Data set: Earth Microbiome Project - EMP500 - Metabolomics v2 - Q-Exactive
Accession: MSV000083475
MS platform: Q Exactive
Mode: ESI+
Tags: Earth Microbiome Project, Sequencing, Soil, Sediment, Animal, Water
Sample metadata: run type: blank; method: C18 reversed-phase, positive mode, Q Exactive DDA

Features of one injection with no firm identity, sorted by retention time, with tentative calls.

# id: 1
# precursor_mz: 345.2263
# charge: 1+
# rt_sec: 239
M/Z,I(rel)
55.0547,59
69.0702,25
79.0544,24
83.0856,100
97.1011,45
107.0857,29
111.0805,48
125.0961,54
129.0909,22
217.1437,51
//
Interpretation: Best ion formula, uncertain: C18H33O6+.
Annotated peaks: m/z 217.1437 C11H21O4+ | m/z 129.0909 C7H13O2+ | m/z 125.0961 C8H13O+ | m/z 111.0805 C7H11O+ | m/z 107.0857 C8H11+ | m/z 97.1011 C7H13+ | m/z 83.0856 C6H11+ | m/z 79.0544 C6H7+ | m/z 69.0702 C5H9+ | m/z 55.0547 C4H7+

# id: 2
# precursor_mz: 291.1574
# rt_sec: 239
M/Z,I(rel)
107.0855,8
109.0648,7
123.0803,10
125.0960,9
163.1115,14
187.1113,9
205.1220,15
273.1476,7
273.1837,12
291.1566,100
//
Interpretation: Best ion formula, uncertain: C15H24NaO4+.
Annotated peaks: m/z 291.1566 C15H24NaO4+ (precursor) | m/z 205.1220 C13H17O2+ | m/z 187.1113 C13H15O+ | m/z 163.1115 C11H15O+ | m/z 125.0960 C8H13O+ | m/z 123.0803 C8H11O+ | m/z 109.0648 C7H9O+ | m/z 107.0855 C8H11+

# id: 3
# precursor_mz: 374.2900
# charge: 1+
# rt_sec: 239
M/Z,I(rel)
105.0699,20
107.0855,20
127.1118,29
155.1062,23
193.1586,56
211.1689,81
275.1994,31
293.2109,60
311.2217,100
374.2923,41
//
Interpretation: Best ion formula, uncertain: C20H40NO5+. A better scan would help confirm this.
Annotated peaks: m/z 374.2923 C20H40NO5+ (precursor) | m/z 311.2217 C18H31O4+ | m/z 293.2109 C18H29O3+ | m/z 275.1994 C18H27O2+ | m/z 211.1689 C13H23O2+ | m/z 193.1586 C13H21O+ | m/z 155.1062 C9H15O2+ | m/z 127.1118 C8H15O+ | m/z 107.0855 C8H11+ | m/z 105.0699 C8H9+

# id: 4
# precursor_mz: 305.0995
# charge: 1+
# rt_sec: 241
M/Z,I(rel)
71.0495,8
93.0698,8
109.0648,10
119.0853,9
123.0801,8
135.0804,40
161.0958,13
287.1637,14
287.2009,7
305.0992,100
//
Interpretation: Best ion formula, uncertain: C14H18NaO6+. Another ion of the same compound would help confirm this.
Annotated peaks: m/z 305.0992 C14H18NaO6+ (precursor) | m/z 161.0958 C11H13O+ | m/z 135.0804 C9H11O+ | m/z 123.0801 C8H11O+ | m/z 119.0853 C9H11+ | m/z 109.0648 C7H9O+ | m/z 93.0698 C7H9+ | m/z 71.0495 C4H7O+

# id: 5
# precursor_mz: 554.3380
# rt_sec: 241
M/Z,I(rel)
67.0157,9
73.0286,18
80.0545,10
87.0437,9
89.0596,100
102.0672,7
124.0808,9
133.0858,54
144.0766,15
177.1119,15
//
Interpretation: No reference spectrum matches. Formula: undetermined. Small ions: 144.0766 C5H10N3O2+, 133.0858 C6H13O3+, 89.0596 C4H9O2+, 87.0437 C4H7O2+, 73.0286 C3H5O2+.

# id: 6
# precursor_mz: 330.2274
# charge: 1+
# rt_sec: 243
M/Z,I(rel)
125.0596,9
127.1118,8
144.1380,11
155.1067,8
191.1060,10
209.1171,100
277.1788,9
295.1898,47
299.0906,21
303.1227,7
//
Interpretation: Likely formula C17H28O5 ([M+NH4]+, ion C17H32NO5+). Some main peaks are unassigned, so the spectrum may be mixed.

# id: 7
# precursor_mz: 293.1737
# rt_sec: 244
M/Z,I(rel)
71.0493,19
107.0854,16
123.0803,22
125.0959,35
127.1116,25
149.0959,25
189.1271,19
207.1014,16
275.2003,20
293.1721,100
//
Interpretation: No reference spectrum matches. Candidate ion formulas, none certain: C17H25O4+ 0.81. Under C17H25O4+: peaks explained: 207.1014 C12H15O3+, 189.1271 C13H17O+, 149.0959 C10H13O+, 127.1116 C8H15O+, 125.0959 C8H13O+, 123.0803 C8H11O+, 107.0854 C8H11+, 71.0493 C4H7O+.

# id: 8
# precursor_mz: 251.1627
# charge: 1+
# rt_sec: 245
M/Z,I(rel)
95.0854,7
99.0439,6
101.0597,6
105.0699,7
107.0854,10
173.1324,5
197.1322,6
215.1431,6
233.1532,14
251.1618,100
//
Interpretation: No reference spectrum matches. Formula: undetermined. Neutral losses: H2O to 233.1532, 3 H2O to 197.1322. Small ions: 173.1324 C13H17+, 107.0854 C8H11+, 105.0699 C8H9+, 101.0597 C5H9O2+, 99.0439 C5H7O2+, 95.0854 C7H11+.

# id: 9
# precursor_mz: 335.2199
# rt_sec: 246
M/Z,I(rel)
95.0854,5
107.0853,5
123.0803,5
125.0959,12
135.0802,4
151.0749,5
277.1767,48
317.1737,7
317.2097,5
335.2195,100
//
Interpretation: Likely formula C18H32O4 ([M+Na]+, ion C18H32NaO4+). A better scan would help confirm this.
Annotated peaks: m/z 335.2195 C18H32NaO4+ (precursor) | m/z 317.2097 C18H30NaO3+ | m/z 277.1767 C15H26NaO3+ | m/z 151.0749 C9H11O2+ | m/z 135.0802 C9H11O+ | m/z 125.0959 C8H13O+ | m/z 123.0803 C8H11O+ | m/z 107.0853 C8H11+ | m/z 95.0854 C7H11+

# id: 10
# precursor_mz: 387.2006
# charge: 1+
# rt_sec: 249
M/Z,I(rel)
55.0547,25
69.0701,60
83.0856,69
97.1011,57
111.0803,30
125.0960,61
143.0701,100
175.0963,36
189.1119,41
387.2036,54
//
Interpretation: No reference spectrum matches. Candidate ion formulas, none certain: C19H31O8+ 0.85. Under C19H31O8+: main product ions: 189.1119 C9H17O4+, 175.0963 C8H15O4+, 143.0701 C7H11O3+, 125.0960 C8H13O+, 111.0803 C7H11O+, 97.1011 C7H13+, 83.0856 C6H11+, 69.0701 C5H9+, 55.0547 C4H7+.

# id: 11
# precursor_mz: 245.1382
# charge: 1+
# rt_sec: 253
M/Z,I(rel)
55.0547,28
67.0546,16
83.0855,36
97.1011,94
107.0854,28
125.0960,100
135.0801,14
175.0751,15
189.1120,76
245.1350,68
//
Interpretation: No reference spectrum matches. Formula: undetermined. Neutral losses: C6H10O5 to 83.0855. Small ions: 125.0960 C8H13O+, 107.0854 C8H11+, 97.1011 C7H13+, 83.0855 C6H11+, 67.0546 C5H7+, 55.0547 C4H7+.

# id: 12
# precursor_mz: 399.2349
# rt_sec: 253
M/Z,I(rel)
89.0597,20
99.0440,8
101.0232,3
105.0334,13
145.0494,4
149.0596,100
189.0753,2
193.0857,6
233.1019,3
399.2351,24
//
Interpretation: Likely formula C19H36O7 ([M+Na]+, ion C19H36NaO7+). A better scan would help confirm this.
Annotated peaks: m/z 399.2351 C19H36NaO7+ (precursor) | m/z 193.0857 C11H13O3+ | m/z 149.0596 C9H9O2+ | m/z 145.0494 C6H9O4+ | m/z 105.0334 C7H5O+ | m/z 99.0440 C5H7O2+ | m/z 89.0597 C4H9O2+

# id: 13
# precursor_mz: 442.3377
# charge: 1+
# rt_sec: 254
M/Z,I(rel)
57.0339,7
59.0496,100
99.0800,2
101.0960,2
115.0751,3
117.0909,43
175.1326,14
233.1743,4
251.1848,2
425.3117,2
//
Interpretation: Likely PPG (7), CC(O)COC(C)COC(C)COC(C)COC(C)COC(C)COC(C)CO (C21H44O8, [M+NH4]+). Class: Organooxygen compounds.
Chance of each structure for C21H44O8 [M+NH4]+: PPG (7), CC(O)COC(C)COC(C)COC(C)COC(C)COC(C)COC(C)CO, p=86% | CC(O)COCC(C)OCC(C)OCC(C)OCC(C)OCC(C)OCC(C)O, p=3% | none of these, p=11%
Annotated peaks: m/z 175.1326 C9H19O3+ | m/z 117.0909 C6H13O2+ | m/z 59.0496 C3H7O+ | m/z 57.0339 C3H5O+

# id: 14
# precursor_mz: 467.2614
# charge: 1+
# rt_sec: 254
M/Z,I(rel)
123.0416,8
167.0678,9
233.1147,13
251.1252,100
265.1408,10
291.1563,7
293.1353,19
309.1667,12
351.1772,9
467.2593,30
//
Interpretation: Best ion formula, uncertain: C23H40NaO8+.
Annotated peaks: m/z 467.2593 C23H40NaO8+ (precursor) | m/z 351.1772 C17H28NaO6+ | m/z 309.1667 C15H26NaO5+ | m/z 293.1353 C14H22NaO5+ | m/z 291.1563 C15H24NaO4+ | m/z 265.1408 C13H22NaO4+ | m/z 251.1252 C12H20NaO4+ | m/z 233.1147 C12H18NaO3+ | m/z 167.0678 C7H12NaO3+ | m/z 123.0416 C5H8NaO2+

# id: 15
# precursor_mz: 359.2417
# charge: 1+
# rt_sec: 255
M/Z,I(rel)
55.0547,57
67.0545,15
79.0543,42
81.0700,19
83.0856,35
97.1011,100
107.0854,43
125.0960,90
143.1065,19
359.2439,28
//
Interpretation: Best ion formula, uncertain: C19H35O6+. Another ion of the same compound would help confirm this.
Annotated peaks: m/z 359.2439 C19H35O6+ (precursor) | m/z 143.1065 C8H15O2+ | m/z 125.0960 C8H13O+ | m/z 107.0854 C8H11+ | m/z 97.1011 C7H13+ | m/z 83.0856 C6H11+ | m/z 81.0700 C6H9+ | m/z 79.0543 C6H7+ | m/z 67.0545 C5H7+ | m/z 55.0547 C4H7+

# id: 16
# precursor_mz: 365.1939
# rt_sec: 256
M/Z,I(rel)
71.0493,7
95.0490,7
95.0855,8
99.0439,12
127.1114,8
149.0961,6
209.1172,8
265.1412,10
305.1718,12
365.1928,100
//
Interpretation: Best ion formula, uncertain: C18H30NaO6+. Another ion of the same compound would help confirm this.
Annotated peaks: m/z 365.1928 C18H30NaO6+ (precursor) | m/z 305.1718 C16H26NaO4+ | m/z 265.1412 C13H22NaO4+ | m/z 209.1172 C12H17O3+ | m/z 149.0961 C10H13O+ | m/z 127.1114 C8H15O+ | m/z 99.0439 C5H7O2+ | m/z 95.0855 C7H11+ | m/z 95.0490 C6H7O+ | m/z 71.0493 C4H7O+

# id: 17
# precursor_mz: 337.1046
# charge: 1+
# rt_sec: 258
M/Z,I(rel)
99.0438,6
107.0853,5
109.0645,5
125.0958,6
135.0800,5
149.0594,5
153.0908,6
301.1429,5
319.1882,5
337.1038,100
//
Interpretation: Best ion formula, uncertain: C15H22KO6+.
Annotated peaks: m/z 337.1038 C15H22KO6+ (precursor) | m/z 153.0908 C9H13O2+ | m/z 149.0594 C9H9O2+ | m/z 135.0800 C9H11O+ | m/z 125.0958 C8H13O+ | m/z 109.0645 C7H9O+ | m/z 107.0853 C8H11+ | m/z 99.0438 C5H7O2+

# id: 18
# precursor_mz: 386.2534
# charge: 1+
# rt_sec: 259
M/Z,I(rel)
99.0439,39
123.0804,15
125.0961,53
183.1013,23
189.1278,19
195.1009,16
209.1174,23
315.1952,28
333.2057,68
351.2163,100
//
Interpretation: Best ion formula, uncertain: C20H36NO6+.
Annotated peaks: m/z 351.2163 C20H31O5+ | m/z 333.2057 C20H29O4+ | m/z 315.1952 C20H27O3+ | m/z 209.1174 C12H17O3+ | m/z 195.1009 C11H15O3+ | m/z 189.1278 C13H17O+ | m/z 183.1013 C10H15O3+ | m/z 125.0961 C8H13O+ | m/z 123.0804 C8H11O+ | m/z 99.0439 C5H7O2+

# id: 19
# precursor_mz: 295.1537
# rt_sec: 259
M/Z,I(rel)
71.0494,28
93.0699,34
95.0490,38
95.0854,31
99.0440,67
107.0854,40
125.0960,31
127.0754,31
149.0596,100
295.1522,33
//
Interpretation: Likely formula C16H22O5 ([M+H]+, ion C16H23O5+).
Chance of each structure for C16H22O5 [M+H]+: 2-[2-(2-prop-2-enoxyethoxy)ethoxy]ethyl benzoate, C=CCOCCOCCOCCOC(=O)c1ccccc1, p=11% | none of these, p=89%
Annotated peaks: m/z 295.1522 C16H23O5+ (precursor) | m/z 149.0596 C9H9O2+ | m/z 127.0754 C7H11O2+ | m/z 125.0960 C8H13O+ | m/z 107.0854 C8H11+ | m/z 99.0440 C5H7O2+ | m/z 95.0854 C7H11+ | m/z 95.0490 C6H7O+ | m/z 93.0699 C7H9+ | m/z 71.0494 C4H7O+

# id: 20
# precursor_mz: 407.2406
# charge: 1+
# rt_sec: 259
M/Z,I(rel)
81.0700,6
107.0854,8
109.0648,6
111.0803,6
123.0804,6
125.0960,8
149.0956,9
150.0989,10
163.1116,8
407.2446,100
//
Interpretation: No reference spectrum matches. Formula: undetermined. Small ions: 163.1116 C11H15O+, 149.0956 C10H13O+, 125.0960 C8H13O+, 123.0804 C8H11O+, 111.0803 C7H11O+, 109.0648 C7H9O+, 107.0854 C8H11+, 81.0700 C6H9+.

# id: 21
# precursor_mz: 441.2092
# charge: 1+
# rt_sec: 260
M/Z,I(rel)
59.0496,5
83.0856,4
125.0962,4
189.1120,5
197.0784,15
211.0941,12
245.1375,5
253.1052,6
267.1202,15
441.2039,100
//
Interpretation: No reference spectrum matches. Candidate ion formulas, none certain: C20H34NaO9+ 0.21. Small ions: 125.0962 C8H13O+, 83.0856 C6H11+, 59.0496 C3H7O+.

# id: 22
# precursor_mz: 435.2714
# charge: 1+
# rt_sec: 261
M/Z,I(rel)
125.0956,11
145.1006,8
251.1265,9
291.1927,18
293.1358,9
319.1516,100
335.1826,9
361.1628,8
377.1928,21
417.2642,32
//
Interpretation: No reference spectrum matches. Formula: undetermined. Small ions: 145.1006 C11H13+, 125.0956 C8H13O+.

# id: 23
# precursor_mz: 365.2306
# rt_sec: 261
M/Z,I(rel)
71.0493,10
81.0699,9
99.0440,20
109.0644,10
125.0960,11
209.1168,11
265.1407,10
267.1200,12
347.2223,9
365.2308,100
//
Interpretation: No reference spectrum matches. Candidate ion formulas, none certain: C19H34NaO5+ 0.12. Small ions: 125.0960 C8H13O+, 109.0644 C7H9O+, 99.0440 C5H7O2+, 81.0699 C6H9+, 71.0493 C4H7O+.

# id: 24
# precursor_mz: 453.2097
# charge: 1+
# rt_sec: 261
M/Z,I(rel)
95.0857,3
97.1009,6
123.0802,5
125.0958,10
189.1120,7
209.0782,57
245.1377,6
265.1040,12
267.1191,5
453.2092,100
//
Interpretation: Likely formula C21H34O9 ([M+Na]+, ion C21H34NaO9+).
Annotated peaks: m/z 453.2092 C21H34NaO9+ (precursor) | m/z 265.1040 C12H18NaO5+ | m/z 245.1377 C12H21O5+ | m/z 209.0782 C9H14NaO4+ | m/z 189.1120 C9H17O4+ | m/z 125.0958 C8H13O+ | m/z 123.0802 C8H11O+ | m/z 97.1009 C7H13+ | m/z 95.0857 C7H11+

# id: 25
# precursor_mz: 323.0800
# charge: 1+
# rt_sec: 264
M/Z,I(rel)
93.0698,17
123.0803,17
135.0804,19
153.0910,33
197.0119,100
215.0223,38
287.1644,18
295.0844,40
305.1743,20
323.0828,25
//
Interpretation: Reads as metal adduct ion. A better scan would help confirm this.

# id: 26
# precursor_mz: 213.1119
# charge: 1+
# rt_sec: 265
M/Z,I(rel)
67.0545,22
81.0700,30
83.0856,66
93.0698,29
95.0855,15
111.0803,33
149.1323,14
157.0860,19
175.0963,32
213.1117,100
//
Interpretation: Likely formula C11H16O4 ([M+H]+, ion C11H17O4+).
Chance of each structure for C11H16O4 [M+H]+: 8-oxo-8-prop-2-ynoxyoctanoic acid, C#CCOC(=O)CCCCCCC(=O)O, p=42% | none of these, p=58%
Annotated peaks: m/z 213.1117 C11H17O4+ (precursor) | m/z 175.0963 C8H15O4+ | m/z 157.0860 C8H13O3+ | m/z 111.0803 C7H11O+ | m/z 95.0855 C7H11+ | m/z 93.0698 C7H9+ | m/z 83.0856 C6H11+ | m/z 81.0700 C6H9+ | m/z 67.0545 C5H7+

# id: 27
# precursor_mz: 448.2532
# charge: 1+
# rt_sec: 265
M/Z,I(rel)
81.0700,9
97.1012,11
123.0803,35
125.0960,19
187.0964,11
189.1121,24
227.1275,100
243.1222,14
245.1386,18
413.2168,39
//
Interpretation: Best ion formula, uncertain: C21H38NO9+.
Annotated peaks: m/z 413.2168 C21H33O8+ | m/z 245.1386 C12H21O5+ | m/z 243.1222 C12H19O5+ | m/z 227.1275 C12H19O4+ | m/z 189.1121 C9H17O4+ | m/z 187.0964 C9H15O4+ | m/z 125.0960 C8H13O+ | m/z 123.0803 C8H11O+ | m/z 97.1012 C7H13+ | m/z 81.0700 C6H9+

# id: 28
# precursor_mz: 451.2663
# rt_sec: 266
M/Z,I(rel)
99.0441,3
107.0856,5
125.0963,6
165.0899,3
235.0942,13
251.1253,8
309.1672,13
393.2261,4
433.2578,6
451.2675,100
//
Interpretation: Likely formula C23H40O7 ([M+Na]+, ion C23H40NaO7+). A better scan would help confirm this.
Annotated peaks: m/z 451.2675 C23H40NaO7+ (precursor) | m/z 309.1672 C15H26NaO5+ | m/z 251.1253 C12H20NaO4+ | m/z 235.0942 C11H16NaO4+ | m/z 125.0963 C8H13O+ | m/z 107.0856 C8H11+ | m/z 99.0441 C5H7O2+

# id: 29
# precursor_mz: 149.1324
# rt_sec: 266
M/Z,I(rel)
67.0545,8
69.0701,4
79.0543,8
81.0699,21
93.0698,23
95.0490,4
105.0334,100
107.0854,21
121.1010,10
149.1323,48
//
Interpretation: Ion formula C11H17+; adduct and structure open.

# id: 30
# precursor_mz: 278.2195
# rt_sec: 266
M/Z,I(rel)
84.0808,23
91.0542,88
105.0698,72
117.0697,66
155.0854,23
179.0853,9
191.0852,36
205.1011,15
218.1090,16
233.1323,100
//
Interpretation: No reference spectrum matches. Formula: undetermined. Small ions: 84.0808 C5H10N+.

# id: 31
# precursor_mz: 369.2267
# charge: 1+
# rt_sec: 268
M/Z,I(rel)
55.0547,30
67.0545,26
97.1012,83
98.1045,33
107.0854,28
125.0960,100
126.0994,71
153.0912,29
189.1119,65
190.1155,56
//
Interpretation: Best ion formula, uncertain: C20H33O6+.
Annotated peaks: m/z 189.1119 C9H17O4+ | m/z 153.0912 C9H13O2+ | m/z 125.0960 C8H13O+ | m/z 107.0854 C8H11+ | m/z 97.1012 C7H13+ | m/z 67.0545 C5H7+ | m/z 55.0547 C4H7+

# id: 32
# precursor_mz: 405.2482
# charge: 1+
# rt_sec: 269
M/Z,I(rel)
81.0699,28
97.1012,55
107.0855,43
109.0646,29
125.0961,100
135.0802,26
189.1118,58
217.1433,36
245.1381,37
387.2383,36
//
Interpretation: Best ion formula, uncertain: C20H37O8+.
Annotated peaks: m/z 387.2383 C20H35O7+ | m/z 245.1381 C12H21O5+ | m/z 217.1433 C11H21O4+ | m/z 189.1118 C9H17O4+ | m/z 135.0802 C9H11O+ | m/z 125.0961 C8H13O+ | m/z 109.0646 C7H9O+ | m/z 107.0855 C8H11+ | m/z 97.1012 C7H13+ | m/z 81.0699 C6H9+

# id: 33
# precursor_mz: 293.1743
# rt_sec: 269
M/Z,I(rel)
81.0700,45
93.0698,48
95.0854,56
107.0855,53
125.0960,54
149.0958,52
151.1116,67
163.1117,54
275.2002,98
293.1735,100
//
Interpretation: Ion formula C17H25O4+; adduct and structure open.
Annotated peaks: m/z 293.1735 C17H25O4+ (precursor) | m/z 163.1117 C11H15O+ | m/z 151.1116 C10H15O+ | m/z 149.0958 C10H13O+ | m/z 125.0960 C8H13O+ | m/z 107.0855 C8H11+ | m/z 95.0854 C7H11+ | m/z 93.0698 C7H9+ | m/z 81.0700 C6H9+

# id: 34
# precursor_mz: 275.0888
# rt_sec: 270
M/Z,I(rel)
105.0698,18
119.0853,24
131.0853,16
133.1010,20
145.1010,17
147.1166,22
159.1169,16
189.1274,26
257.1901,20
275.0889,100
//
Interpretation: Likely formula C13H16O5 ([M+Na]+, ion C13H16NaO5+).
Annotated peaks: m/z 275.0889 C13H16NaO5+ (precursor) | m/z 147.1166 C11H15+ | m/z 145.1010 C11H13+ | m/z 133.1010 C10H13+ | m/z 131.0853 C10H11+ | m/z 119.0853 C9H11+ | m/z 105.0698 C8H9+
